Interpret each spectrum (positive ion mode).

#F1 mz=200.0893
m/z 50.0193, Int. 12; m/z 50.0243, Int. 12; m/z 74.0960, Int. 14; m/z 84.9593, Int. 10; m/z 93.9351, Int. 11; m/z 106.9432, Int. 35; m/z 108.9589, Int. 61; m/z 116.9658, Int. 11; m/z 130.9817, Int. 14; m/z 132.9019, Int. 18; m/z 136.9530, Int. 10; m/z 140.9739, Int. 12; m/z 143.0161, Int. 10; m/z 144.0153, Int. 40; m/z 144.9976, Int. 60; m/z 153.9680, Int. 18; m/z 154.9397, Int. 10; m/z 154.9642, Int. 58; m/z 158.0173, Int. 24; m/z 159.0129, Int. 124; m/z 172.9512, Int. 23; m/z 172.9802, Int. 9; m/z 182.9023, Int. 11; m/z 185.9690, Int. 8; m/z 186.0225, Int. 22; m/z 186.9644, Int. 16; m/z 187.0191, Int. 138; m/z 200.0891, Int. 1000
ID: Ion formula probably C7H15NNaO4+. This ion alone may not settle the call. tR 330 s.

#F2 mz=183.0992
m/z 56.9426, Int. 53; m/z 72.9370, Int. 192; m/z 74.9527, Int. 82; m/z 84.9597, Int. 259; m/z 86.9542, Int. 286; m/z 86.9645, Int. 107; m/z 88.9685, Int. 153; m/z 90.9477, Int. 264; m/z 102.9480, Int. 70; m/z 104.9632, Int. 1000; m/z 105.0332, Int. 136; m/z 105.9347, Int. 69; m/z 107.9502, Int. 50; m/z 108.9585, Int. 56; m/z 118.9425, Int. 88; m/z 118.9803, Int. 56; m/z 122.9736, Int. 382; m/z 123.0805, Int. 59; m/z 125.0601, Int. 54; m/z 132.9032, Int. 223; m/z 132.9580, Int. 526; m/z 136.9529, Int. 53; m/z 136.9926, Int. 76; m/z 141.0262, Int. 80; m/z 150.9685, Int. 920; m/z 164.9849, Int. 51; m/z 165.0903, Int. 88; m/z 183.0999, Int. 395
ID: Likely inorganic or metal-containing ion. Confidence 0.80. tR 332 s.

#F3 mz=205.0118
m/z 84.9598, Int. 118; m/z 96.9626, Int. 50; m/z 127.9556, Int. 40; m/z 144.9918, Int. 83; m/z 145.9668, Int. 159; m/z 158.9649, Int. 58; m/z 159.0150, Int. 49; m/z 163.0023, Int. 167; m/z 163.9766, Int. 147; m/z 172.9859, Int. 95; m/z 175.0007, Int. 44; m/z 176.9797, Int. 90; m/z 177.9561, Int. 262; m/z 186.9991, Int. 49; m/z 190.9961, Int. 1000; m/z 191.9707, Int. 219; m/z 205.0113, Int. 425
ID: Likely inorganic or metal-containing ion. Confidence 0.80. tR 331 s.

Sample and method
Sample origin: Mus musculus
MS platform: Q Exactive HF
Study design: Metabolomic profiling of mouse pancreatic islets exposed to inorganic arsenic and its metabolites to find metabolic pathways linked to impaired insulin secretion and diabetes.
Material: pancreatic islets
Study: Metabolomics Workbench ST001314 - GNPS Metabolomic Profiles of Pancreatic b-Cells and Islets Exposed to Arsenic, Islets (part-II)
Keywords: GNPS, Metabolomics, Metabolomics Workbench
